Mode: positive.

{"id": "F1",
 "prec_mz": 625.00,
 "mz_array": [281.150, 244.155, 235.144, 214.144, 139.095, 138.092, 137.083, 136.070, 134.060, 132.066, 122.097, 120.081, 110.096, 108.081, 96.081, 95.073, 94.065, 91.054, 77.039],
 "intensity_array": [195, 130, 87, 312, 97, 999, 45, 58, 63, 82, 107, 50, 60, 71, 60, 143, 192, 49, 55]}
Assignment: Reads as inorganic or metal-containing ion. This scan alone may not settle the call. RT = 125 s

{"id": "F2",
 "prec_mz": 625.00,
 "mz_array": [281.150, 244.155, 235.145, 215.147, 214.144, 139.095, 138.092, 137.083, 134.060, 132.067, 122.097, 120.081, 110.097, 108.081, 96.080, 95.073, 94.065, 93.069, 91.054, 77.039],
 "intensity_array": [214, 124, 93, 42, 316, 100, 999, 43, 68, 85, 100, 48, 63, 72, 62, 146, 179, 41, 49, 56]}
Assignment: Reads as inorganic or metal-containing ion. This scan alone may not settle the call. RT = 125 s

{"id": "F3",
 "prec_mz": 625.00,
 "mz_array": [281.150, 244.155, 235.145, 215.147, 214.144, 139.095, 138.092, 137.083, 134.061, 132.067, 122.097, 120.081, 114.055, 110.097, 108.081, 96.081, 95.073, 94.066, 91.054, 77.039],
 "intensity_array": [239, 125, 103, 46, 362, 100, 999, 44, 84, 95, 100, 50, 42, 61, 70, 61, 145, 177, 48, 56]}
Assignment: Reads as inorganic or metal-containing ion. This scan alone may not settle the call. RT = 126 s

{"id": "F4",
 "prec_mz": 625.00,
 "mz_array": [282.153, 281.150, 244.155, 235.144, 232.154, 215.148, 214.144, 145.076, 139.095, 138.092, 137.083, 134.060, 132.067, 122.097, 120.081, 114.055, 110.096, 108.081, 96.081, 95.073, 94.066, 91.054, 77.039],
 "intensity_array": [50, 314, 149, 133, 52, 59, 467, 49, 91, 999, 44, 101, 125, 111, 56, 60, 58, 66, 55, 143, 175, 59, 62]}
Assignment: Reads as inorganic or metal-containing ion. This scan alone may not settle the call. RT = 126 s

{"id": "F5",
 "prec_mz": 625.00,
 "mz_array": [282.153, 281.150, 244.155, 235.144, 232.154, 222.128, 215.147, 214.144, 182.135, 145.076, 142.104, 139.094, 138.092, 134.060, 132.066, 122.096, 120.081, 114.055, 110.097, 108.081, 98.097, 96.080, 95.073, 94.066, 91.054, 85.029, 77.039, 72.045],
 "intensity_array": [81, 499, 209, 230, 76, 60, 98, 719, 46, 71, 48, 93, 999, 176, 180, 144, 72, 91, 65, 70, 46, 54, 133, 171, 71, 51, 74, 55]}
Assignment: Reads as inorganic or metal-containing ion. This scan alone may not settle the call. RT = 126 s

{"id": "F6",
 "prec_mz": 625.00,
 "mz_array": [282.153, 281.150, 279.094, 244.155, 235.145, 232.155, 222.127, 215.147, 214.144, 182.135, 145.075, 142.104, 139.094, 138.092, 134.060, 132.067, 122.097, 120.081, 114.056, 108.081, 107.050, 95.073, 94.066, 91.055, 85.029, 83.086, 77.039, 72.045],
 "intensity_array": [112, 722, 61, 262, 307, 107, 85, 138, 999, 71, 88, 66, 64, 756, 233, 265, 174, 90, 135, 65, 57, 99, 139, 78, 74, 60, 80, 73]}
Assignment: Reads as inorganic or metal-containing ion. This scan alone may not settle the call. RT = 126 s

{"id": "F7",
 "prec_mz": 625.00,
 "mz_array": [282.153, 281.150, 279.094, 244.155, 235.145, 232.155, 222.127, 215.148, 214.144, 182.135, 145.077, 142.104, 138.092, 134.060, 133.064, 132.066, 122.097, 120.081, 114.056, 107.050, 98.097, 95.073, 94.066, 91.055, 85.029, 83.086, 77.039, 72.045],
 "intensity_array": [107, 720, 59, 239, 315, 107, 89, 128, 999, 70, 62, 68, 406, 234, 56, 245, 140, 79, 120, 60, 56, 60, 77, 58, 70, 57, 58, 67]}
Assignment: Reads as inorganic or metal-containing ion. This scan alone may not settle the call. RT = 127 s

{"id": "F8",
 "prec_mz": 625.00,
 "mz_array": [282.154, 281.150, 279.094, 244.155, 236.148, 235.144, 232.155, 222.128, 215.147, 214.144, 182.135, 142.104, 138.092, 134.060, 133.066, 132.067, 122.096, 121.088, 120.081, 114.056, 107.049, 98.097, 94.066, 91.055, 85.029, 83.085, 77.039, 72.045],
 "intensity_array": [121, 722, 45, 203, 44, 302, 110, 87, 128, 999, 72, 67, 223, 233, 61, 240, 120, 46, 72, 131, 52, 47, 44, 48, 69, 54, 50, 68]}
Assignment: Reads as inorganic or metal-containing ion. This scan alone may not settle the call. RT = 127 s

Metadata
Source given for the study: cover crops
Setting: hydroponic
Material: root exudate
Method: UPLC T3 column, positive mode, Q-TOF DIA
Project: CoverCrop RootExudates LCMS/MS DIA
Tags: cover crops, root exudates
